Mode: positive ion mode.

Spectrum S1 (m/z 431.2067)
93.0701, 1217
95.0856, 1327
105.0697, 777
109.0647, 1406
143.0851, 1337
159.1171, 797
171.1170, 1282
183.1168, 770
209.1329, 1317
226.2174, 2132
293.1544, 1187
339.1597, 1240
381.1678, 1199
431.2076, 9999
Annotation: Tentative composition C24H31O7+. Confidence 0.85. Retention time: 9.4 min.
Fragment ions: 431.2076 = precursor | 339.1597 = C21H23O4+ (loss of C3H8O3) | 293.1544 = C20H21O2+ | 209.1329 = C16H17+ | 183.1168 = C14H15+ | 171.1170 = C13H15+ | 159.1171 = C12H15+ | 143.0851 = C11H11+ | 109.0647 = C7H9O+ | 105.0697 = C8H9+ | 95.0856 = C7H11+ | 93.0701 = C7H9+

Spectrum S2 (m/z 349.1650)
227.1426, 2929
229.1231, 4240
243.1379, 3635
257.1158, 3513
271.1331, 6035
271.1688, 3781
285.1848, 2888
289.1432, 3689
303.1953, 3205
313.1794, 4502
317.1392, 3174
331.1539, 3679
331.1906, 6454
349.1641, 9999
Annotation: The ion is C19H25O6+. Confidence 1.00. Retention time: 8.4 min.
Fragment ions: 349.1641 = precursor | 331.1539 = C19H23O5+ (loss of H2O) | 317.1392 = C18H21O5+ (loss of CH4O) | 289.1432 = C17H21O4+ (loss of C2H4O2) | 271.1688 = C18H23O2+ (loss of CH2O4) | 271.1331 = C17H19O3+ (loss of C2H6O3) | 243.1379 = C16H19O2+ | 229.1231 = C15H17O2+ | 227.1426 = C16H19O+

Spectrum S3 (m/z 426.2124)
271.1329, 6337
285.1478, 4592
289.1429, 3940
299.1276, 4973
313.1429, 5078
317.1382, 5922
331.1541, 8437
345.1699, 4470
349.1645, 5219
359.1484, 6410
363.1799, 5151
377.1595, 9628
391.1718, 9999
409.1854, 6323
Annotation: Ion C21H32NO8+, likely [M+NH4]+ of C21H28O8; structure open. Confidence 0.93. Retention time: 8.1 min.
Fragment ions: 409.1854 = C21H29O8+ (loss of NH3) | 377.1595 = C20H25O7+ (loss of CH7NO) | 363.1799 = C20H27O6+ (loss of CH5NO2) | 359.1484 = C20H23O6+ (loss of CH9NO2) | 349.1645 = C19H25O6+ (loss of C2H7NO2) | 345.1699 = C20H25O5+ (loss of CH7NO3) | 331.1541 = C19H23O5+ (loss of C2H9NO3) | 317.1382 = C18H21O5+ | 313.1429 = C19H21O4+ | 299.1276 = C18H19O4+ | 289.1429 = C17H21O4+ | 285.1478 = C18H21O3+

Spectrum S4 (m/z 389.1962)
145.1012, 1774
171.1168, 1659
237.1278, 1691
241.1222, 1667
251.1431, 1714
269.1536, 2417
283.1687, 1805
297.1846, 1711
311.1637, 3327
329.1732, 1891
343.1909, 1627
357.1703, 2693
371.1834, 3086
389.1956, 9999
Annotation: [M+H]+ of C22H28O6, probably Quassin, COC1=CC(C)C2CC3OC(=O)CC4C(C)=C(OC)C(=O)C(C2(C)C1=O)C34C. Confidence 0.78. Retention time: 8.8 min.
Fragment ions: 389.1956 = precursor | 357.1703 = C21H25O5+ (loss of CH4O) | 343.1909 = C21H27O4+ (loss of CH2O2) | 311.1637 = C20H23O3+ (loss of C2H6O3) | 297.1846 = C20H25O2+ (loss of C2H4O4) | 283.1687 = C19H23O2+ | 269.1536 = C18H21O2+ | 251.1431 = C18H19O+ | 241.1222 = C16H17O2+ | 237.1278 = C17H17O+ | 171.1168 = C13H15+ | 145.1012 = C11H13+
Possible structures for C22H28O6 [M+H]+ (probability): 0.78 Quassin, COC1=CC(C)C2CC3OC(=O)CC4C(C)=C(OC)C(=O)C(C2(C)C1=O)C34C | 0.05 COC1=CC(C)C2CC3OC(=O)C=C4C(C)C5OCOC5C(C43C)C2(C)C1=O | 0.17 something else

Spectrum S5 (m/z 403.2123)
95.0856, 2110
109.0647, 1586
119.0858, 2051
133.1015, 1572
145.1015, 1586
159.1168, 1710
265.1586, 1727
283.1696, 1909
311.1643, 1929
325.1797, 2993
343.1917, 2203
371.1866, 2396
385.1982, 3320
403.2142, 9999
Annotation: Losses from the precursor: CH4O to 371.1866, C2H4O2 to 343.1917. By mass alone: 159.1168 C12H15+, 145.1015 C11H13+, 133.1015 C10H13+, 119.0858 C9H11+, 109.0647 C7H9O+, 95.0856 C7H11+. Formula: undetermined. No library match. Retention time: 9.5 min.

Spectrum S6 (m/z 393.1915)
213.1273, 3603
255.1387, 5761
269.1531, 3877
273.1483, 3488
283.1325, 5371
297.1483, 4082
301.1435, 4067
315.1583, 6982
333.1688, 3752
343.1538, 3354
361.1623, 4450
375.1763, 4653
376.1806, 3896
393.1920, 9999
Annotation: Ion C21H29O7+, likely [M+H]+ of C21H28O7; structure open. Confidence 0.82. Retention time: 8.4 min.
Fragment ions: 393.1920 = precursor | 343.1538 = C20H23O5+ (loss of CH6O2) | 333.1688 = C19H25O5+ (loss of C2H4O2) | 315.1583 = C19H23O4+ (loss of C2H6O3) | 301.1435 = C18H21O4+ (loss of C3H8O3) | 297.1483 = C19H21O3+ (loss of C2H8O4) | 283.1325 = C18H19O3+ | 273.1483 = C17H21O3+ | 269.1531 = C18H21O2+ | 255.1387 = C17H19O2+ | 213.1273 = C15H17O+

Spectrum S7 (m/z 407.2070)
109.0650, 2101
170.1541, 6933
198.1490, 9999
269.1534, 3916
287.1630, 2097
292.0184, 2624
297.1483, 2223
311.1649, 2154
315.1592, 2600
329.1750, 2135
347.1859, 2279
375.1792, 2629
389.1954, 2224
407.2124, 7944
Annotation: Losses from the precursor: H2O to 389.1954, C2H4O2 to 347.1859. By mass alone: 170.1541 C10H20NO+, 109.0650 C7H9O+. Formula: undetermined. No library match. Retention time: 9.0 min.

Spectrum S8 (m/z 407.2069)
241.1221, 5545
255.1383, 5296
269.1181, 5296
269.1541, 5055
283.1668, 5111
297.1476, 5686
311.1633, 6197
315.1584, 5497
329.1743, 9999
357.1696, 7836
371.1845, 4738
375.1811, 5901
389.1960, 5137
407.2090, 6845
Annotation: Probably not a sample metabolite as such: calcium adduct ion, CaC16H36N4O3Cl+. Confidence 0.53. Retention time: 8.4 min.

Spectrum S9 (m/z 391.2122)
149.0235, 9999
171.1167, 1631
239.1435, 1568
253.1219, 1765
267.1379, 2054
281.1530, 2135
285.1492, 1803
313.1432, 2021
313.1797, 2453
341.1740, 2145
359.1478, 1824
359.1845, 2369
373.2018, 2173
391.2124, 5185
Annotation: Ion C22H31O6+, likely [M+H]+ of C22H30O6; structure open. Confidence 0.89. Retention time: 9.0 min.
Fragment ions: 391.2124 = precursor | 373.2018 = C22H29O5+ (loss of H2O) | 359.1845 = C21H27O5+ (loss of CH4O) | 341.1740 = C21H25O4+ (loss of CH6O2) | 313.1797 = C20H25O3+ (loss of C2H6O3) | 313.1432 = C19H21O4+ (loss of C3H10O2) | 285.1492 = C18H21O3+ | 281.1530 = C19H21O2+ | 239.1435 = C17H19O+ | 171.1167 = C13H15+ | 149.0235 = C8H5O3+
Possible structures for C22H30O6 [M+H]+ (probability): 0.34 Neoquassin, COC1=CC(C)C2CC3OC(O)CC4C(C)=C(OC)C(=O)C(C2(C)C1=O)C34C | 0.06 Coleone P, CC(=O)OC1C(=O)C2=C(C(=O)C13CC3C)C(O)C(O)C1C(C)(C)CCCC21C | 0.60 something else

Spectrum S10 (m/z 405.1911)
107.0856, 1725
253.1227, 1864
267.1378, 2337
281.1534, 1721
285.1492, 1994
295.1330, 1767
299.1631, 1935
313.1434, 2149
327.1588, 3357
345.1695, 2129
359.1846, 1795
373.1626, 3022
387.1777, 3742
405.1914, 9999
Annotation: Ion C22H29O7+, likely [M+H]+ of C22H28O7; structure open. Confidence 0.71. Retention time: 8.4 min.
Fragment ions: 405.1914 = precursor | 359.1846 = C21H27O5+ (loss of CH2O2) | 345.1695 = C20H25O5+ (loss of C2H4O2) | 327.1588 = C20H23O4+ (loss of C2H6O3) | 313.1434 = C19H21O4+ (loss of C3H8O3) | 299.1631 = C19H23O3+ | 295.1330 = C19H19O3+ | 285.1492 = C18H21O3+ | 281.1534 = C19H21O2+ | 267.1378 = C18H19O2+ | 253.1227 = C17H17O2+ | 107.0856 = C8H11+

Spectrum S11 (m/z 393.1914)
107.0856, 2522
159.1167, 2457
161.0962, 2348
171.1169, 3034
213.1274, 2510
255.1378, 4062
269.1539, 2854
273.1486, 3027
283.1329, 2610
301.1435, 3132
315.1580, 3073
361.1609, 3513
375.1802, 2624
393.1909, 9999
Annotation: Ion C21H29O7+, likely [M+H]+ of C21H28O7; structure open. Confidence 0.85. Retention time: 9.1 min.
Fragment ions: 393.1909 = precursor | 375.1802 = C21H27O6+ (loss of H2O) | 315.1580 = C19H23O4+ (loss of C2H6O3) | 301.1435 = C18H21O4+ (loss of C3H8O3) | 283.1329 = C18H19O3+ | 273.1486 = C17H21O3+ | 269.1539 = C18H21O2+ | 255.1378 = C17H19O2+ | 213.1274 = C15H17O+ | 171.1169 = C13H15+ | 161.0962 = C11H13O+ | 159.1167 = C12H15+ | 107.0856 = C8H11+

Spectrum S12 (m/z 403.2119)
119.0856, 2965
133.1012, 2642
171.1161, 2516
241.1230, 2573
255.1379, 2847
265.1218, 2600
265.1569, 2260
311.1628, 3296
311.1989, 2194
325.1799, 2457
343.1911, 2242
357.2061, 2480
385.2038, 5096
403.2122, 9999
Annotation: The ion is C23H31O6+. Confidence 0.98. Retention time: 8.8 min.
Fragment ions: 403.2122 = precursor | 357.2061 = C22H29O4+ (loss of CH2O2) | 343.1911 = C21H27O4+ (loss of C2H4O2) | 325.1799 = C21H25O3+ (loss of C2H6O3) | 255.1379 = C17H19O2+ | 241.1230 = C16H17O2+ | 171.1161 = C13H15+ | 133.1012 = C10H13+ | 119.0856 = C9H11+

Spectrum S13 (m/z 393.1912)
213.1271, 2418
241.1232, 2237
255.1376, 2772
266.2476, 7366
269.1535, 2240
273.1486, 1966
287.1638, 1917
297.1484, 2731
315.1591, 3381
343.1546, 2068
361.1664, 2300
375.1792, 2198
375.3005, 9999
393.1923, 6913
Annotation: Tentative composition C21H29O7+. Confidence 0.52. Retention time: 8.5 min.
Fragment ions: 393.1923 = precursor | 375.1792 = C21H27O6+ (loss of H2O) | 361.1664 = C20H25O6+ (loss of CH4O) | 343.1546 = C20H23O5+ (loss of CH6O2) | 315.1591 = C19H23O4+ (loss of C2H6O3) | 297.1484 = C19H21O3+ (loss of C2H8O4) | 287.1638 = C18H23O3+ | 273.1486 = C17H21O3+ | 269.1535 = C18H21O2+ | 255.1376 = C17H19O2+ | 241.1232 = C16H17O2+ | 213.1271 = C15H17O+

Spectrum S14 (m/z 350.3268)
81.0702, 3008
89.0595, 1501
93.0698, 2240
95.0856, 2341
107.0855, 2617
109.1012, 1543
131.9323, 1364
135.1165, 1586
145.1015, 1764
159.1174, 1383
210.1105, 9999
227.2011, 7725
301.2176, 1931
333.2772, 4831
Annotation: By mass alone: 145.1015 C11H13+, 135.1165 C10H15+, 109.1012 C8H13+, 107.0855 C8H11+, 95.0856 C7H11+, 93.0698 C7H9+, 89.0595 C4H9O2+, 81.0702 C6H9+. Possible markers: 89.0595 (polyethylene glycol unit). Formula: undetermined. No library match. Retention time: 10.7 min.

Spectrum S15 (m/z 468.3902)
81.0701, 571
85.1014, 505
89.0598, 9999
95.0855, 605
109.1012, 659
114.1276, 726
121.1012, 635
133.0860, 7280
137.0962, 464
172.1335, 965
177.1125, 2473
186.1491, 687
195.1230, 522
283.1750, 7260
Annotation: Ion C24H54NO7+, likely [M+NH4]+ of C24H50O7; structure open. Likely class: Organooxygen compounds. Confidence 0.82. Retention time: 10.6 min.
Fragment ions: 283.1750 = C12H27O7+ | 195.1230 = C8H19O5+ | 186.1491 = C10H20NO2+ | 172.1335 = C9H18NO2+ | 137.0962 = C9H13O+ | 121.1012 = C9H13+ | 109.1012 = C8H13+ | 95.0855 = C7H11+ | 85.1014 = C6H13+ | 81.0701 = C6H9+
Possible structures for C24H50O7 [M+NH4]+ (probability): 0.38 Hexaethylene glycol monododecyl ether, CCCCCCCCCCCCOCCOCCOCCOCCOCCOCCO | 0.05 CCCCCCCCCCC(C)OCCOCCOCCOCCOCCOCCO (in silico) | 0.57 something else

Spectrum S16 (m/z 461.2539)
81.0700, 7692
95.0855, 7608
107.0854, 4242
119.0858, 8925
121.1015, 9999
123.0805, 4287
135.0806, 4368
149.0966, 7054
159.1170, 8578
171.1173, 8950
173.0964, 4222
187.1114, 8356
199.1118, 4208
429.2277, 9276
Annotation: Tentative composition C26H37O7+. Confidence 0.83. Retention time: 9.9 min.
Fragment ions: 429.2277 = C25H33O6+ (loss of CH4O) | 199.1118 = C14H15O+ | 187.1114 = C13H15O+ | 173.0964 = C12H13O+ | 171.1173 = C13H15+ | 159.1170 = C12H15+ | 149.0966 = C10H13O+ | 135.0806 = C9H11O+ | 123.0805 = C8H11O+ | 121.1015 = C9H13+ | 119.0858 = C9H11+ | 107.0854 = C8H11+ | 95.0855 = C7H11+ | 81.0700 = C6H9+

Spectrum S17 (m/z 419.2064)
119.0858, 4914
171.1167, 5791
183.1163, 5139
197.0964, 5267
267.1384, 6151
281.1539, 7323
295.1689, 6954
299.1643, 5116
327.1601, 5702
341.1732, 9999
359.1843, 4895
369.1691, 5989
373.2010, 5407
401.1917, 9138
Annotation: Losses from the precursor: CH2O2 to 373.2010, C2H4O2 to 359.1843. By mass alone: 171.1167 C13H15+, 119.0858 C9H11+. Formula: undetermined. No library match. Retention time: 8.6 min.

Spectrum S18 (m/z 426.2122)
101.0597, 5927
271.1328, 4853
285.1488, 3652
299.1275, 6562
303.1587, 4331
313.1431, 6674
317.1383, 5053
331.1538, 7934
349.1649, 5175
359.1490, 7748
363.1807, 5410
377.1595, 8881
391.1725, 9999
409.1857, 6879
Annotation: Ion C21H32NO8+, likely [M+NH4]+ of C21H28O8; structure open. Confidence 0.93. Retention time: 8.0 min.
Fragment ions: 409.1857 = C21H29O8+ (loss of NH3) | 377.1595 = C20H25O7+ (loss of CH7NO) | 363.1807 = C20H27O6+ (loss of CH5NO2) | 359.1490 = C20H23O6+ (loss of CH9NO2) | 349.1649 = C19H25O6+ (loss of C2H7NO2) | 331.1538 = C19H23O5+ (loss of C2H9NO3) | 317.1383 = C18H21O5+ | 313.1431 = C19H21O4+ | 303.1587 = C18H23O4+ | 299.1275 = C18H19O4+ | 285.1488 = C18H21O3+ | 101.0597 = C5H9O2+

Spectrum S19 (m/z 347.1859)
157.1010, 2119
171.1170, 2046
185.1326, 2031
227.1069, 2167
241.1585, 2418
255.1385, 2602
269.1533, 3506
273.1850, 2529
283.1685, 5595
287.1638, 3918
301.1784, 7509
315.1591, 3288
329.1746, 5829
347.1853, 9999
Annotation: The ion is C20H27O5+. Confidence 1.00. Retention time: 8.9 min.
Fragment ions: 347.1853 = precursor | 329.1746 = C20H25O4+ (loss of H2O) | 315.1591 = C19H23O4+ (loss of CH4O) | 287.1638 = C18H23O3+ (loss of C2H4O2) | 283.1685 = C19H23O2+ (loss of CH2O2 + H2O) | 273.1850 = C18H25O2+ (loss of C2H2O3) | 269.1533 = C18H21O2+ (loss of C2H6O3) | 255.1385 = C17H19O2+ (loss of C3H8O3) | 241.1585 = C17H21O+ | 227.1069 = C15H15O2+ | 185.1326 = C14H17+ | 171.1170 = C13H15+ | 157.1010 = C12H13+

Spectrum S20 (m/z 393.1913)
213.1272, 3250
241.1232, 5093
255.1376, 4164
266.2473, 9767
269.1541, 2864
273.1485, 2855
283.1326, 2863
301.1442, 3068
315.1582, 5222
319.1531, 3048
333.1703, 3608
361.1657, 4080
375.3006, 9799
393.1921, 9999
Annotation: Ion C21H29O7+, likely [M+H]+ of C21H28O7; structure open. Confidence 0.78. Retention time: 8.9 min.
Fragment ions: 393.1921 = precursor | 361.1657 = C20H25O6+ (loss of CH4O) | 333.1703 = C19H25O5+ (loss of C2H4O2) | 319.1531 = C18H23O5+ (loss of C3H6O2) | 315.1582 = C19H23O4+ (loss of C2H6O3) | 301.1442 = C18H21O4+ (loss of C3H8O3) | 283.1326 = C18H19O3+ | 273.1485 = C17H21O3+ | 269.1541 = C18H21O2+ | 255.1376 = C17H19O2+ | 241.1232 = C16H17O2+ | 213.1272 = C15H17O+

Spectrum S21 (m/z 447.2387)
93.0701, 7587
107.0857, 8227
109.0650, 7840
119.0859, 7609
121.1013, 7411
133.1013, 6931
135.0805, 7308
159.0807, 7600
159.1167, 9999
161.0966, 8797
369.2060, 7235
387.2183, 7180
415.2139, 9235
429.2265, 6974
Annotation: Ion C25H35O7+, likely [M+H]+ of C25H34O7; structure open. Confidence 0.72. Retention time: 9.6 min.
Fragment ions: 429.2265 = C25H33O6+ (loss of H2O) | 387.2183 = C23H31O5+ (loss of C2H4O2) | 369.2060 = C23H29O4+ (loss of C2H6O3) | 161.0966 = C11H13O+ | 159.1167 = C12H15+ | 159.0807 = C11H11O+ | 135.0805 = C9H11O+ | 133.1013 = C10H13+ | 121.1013 = C9H13+ | 119.0859 = C9H11+ | 109.0650 = C7H9O+ | 107.0857 = C8H11+ | 93.0701 = C7H9+
Possible structures for C25H34O7 [M+H]+ (probability): 0.08 C=C1C2CCC3(C)C(C(C)=O)OC(=O)CC13OC1CC(=O)C(C)(C)C(CC(=O)OC)C12C | 0.07 Atranone U, COC1(C)OC2C(C)=CCC3=C(C(C)C)C(O)C(=O)OC3(C)CCC(C)=C3OC(=O)C1C32 | 0.05 Atranone B, COC1=C(C(C)C)C2CC=C(C)C3OC(C)(O)C4C(=O)OC(=C(C)CCC2(C)OC1=O)C34 | 0.80 something else

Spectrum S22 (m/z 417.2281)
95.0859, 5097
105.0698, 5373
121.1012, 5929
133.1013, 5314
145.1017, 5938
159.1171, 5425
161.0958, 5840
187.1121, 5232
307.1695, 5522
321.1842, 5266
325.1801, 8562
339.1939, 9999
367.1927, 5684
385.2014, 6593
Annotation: Losses from the precursor: CH4O to 385.2014. By mass alone: 159.1171 C12H15+, 145.1017 C11H13+, 133.1013 C10H13+, 121.1012 C9H13+, 105.0698 C8H9+, 95.0859 C7H11+. Formula: undetermined. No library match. Retention time: 9.8 min.

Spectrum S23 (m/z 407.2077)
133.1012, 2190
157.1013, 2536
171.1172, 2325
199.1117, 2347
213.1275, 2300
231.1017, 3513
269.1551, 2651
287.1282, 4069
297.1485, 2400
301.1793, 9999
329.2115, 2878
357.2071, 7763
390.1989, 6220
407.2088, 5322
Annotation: Ion C22H31O7+, likely [M+H]+ of C22H30O7; structure open. Confidence 0.82. Retention time: 9.7 min.
Fragment ions: 407.2088 = precursor | 329.2115 = C21H29O3+ (loss of CH2O4) | 301.1793 = C19H25O3+ | 297.1485 = C19H21O3+ | 287.1282 = C17H19O4+ | 231.1017 = C14H15O3+ | 213.1275 = C15H17O+ | 199.1117 = C14H15O+ | 171.1172 = C13H15+ | 157.1013 = C12H13+ | 133.1012 = C10H13+

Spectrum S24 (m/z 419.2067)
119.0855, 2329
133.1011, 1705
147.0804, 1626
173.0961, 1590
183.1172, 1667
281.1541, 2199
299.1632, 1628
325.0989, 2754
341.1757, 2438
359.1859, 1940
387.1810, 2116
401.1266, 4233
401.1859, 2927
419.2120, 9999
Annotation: Losses from the precursor: CH4O to 387.1810, C2H4O2 to 359.1859. By mass alone: 133.1011 C10H13+, 119.0855 C9H11+. Formula: undetermined. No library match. Retention time: 8.9 min.

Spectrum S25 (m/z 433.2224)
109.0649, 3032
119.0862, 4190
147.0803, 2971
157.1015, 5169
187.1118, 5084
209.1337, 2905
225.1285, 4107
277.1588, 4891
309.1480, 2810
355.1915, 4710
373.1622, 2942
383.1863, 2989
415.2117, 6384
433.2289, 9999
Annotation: Ion C24H33O7+, likely [M+H]+ of C24H32O7; structure open. Confidence 0.71. Retention time: 8.7 min.
Fragment ions: 415.2117 = C24H31O6+ (loss of H2O) | 383.1863 = C23H27O5+ (loss of CH6O2) | 355.1915 = C22H27O4+ (loss of C2H6O3) | 225.1285 = C16H17O+ | 187.1118 = C13H15O+ | 157.1015 = C12H13+ | 147.0803 = C10H11O+ | 119.0862 = C9H11+ | 109.0649 = C7H9O+
Possible structures for C24H32O7 [M+H]+ (probability): 0.26 Eplerenone hydroxy acid, COC(=O)C1CC2=CC(=O)CCC2(C)C23OC2CC2(C)C(CCC2(O)CCC(=O)O)C13 | 0.09 COC(=O)C1C=C2CC(=O)CCC2(C)C2(O)C(O)CC3(C)C(CCC34CCC(=O)O4)C12 | 0.04 COC(=O)CC1C2(C)C3=C(C)CCC3OC2C(O)C2C(C)(C(=O)OC)C=CC(=O)C21C (in silico) | 0.61 something else

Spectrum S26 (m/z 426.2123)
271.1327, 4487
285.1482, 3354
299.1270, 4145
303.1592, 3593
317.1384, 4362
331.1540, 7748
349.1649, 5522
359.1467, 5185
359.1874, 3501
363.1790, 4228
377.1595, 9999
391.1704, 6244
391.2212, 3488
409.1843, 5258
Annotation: Ion C21H32NO8+, likely [M+NH4]+ of C21H28O8; structure open. Confidence 0.89. Retention time: 8.2 min.
Fragment ions: 409.1843 = C21H29O8+ (loss of NH3) | 377.1595 = C20H25O7+ (loss of CH7NO) | 363.1790 = C20H27O6+ (loss of CH5NO2) | 349.1649 = C19H25O6+ (loss of C2H7NO2) | 331.1540 = C19H23O5+ (loss of C2H9NO3) | 317.1384 = C18H21O5+ | 303.1592 = C18H23O4+ | 299.1270 = C18H19O4+ | 285.1482 = C18H21O3+

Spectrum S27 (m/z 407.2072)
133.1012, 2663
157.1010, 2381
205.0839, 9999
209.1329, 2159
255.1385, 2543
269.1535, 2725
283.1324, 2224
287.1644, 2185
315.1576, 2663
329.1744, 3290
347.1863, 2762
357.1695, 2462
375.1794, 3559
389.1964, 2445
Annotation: Ion C22H31O7+, likely [M+H]+ of C22H30O7; structure open. Confidence 0.78. Retention time: 9.3 min.
Fragment ions: 389.1964 = C22H29O6+ (loss of H2O) | 375.1794 = C21H27O6+ (loss of CH4O) | 357.1695 = C21H25O5+ (loss of CH6O2) | 347.1863 = C20H27O5+ (loss of C2H4O2) | 329.1744 = C20H25O4+ (loss of C2H6O3) | 287.1644 = C18H23O3+ | 269.1535 = C18H21O2+ | 255.1385 = C17H19O2+ | 209.1329 = C16H17+ | 157.1010 = C12H13+ | 133.1012 = C10H13+

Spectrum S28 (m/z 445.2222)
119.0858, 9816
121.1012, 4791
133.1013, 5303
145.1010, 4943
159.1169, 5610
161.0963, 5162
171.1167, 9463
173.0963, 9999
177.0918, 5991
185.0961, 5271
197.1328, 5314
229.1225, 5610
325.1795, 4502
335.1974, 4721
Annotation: Tentative composition C25H33O7+. Confidence 0.87. Retention time: 9.1 min.
Fragment ions: 325.1795 = C21H25O3+ | 229.1225 = C15H17O2+ | 197.1328 = C15H17+ | 185.0961 = C13H13O+ | 177.0918 = C11H13O2+ | 173.0963 = C12H13O+ | 171.1167 = C13H15+ | 161.0963 = C11H13O+ | 159.1169 = C12H15+ | 145.1010 = C11H13+ | 133.1013 = C10H13+ | 121.1012 = C9H13+ | 119.0858 = C9H11+

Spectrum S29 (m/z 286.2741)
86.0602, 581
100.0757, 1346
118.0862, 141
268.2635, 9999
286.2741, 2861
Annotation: Ion C17H36NO2+, likely [M+H]+ of C17H35NO2; structure open. Confidence 0.89. Retention time: 9.5 min.
Fragment ions: 286.2741 = precursor | 268.2635 = C17H34NO+ (loss of H2O) | 100.0757 = C5H10NO+ | 86.0602 = C4H8NO+

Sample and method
Source given for the study: environmental samples
Instrument: Q Exactive
Preparation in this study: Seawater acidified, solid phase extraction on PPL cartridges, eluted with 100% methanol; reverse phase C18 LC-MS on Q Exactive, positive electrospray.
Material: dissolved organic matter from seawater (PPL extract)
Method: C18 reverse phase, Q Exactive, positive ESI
Extract: solid phase extraction (PPL), methanol
Title: Lab ETNP 2017 and 2018
Keywords: DOM, marine metabolomes
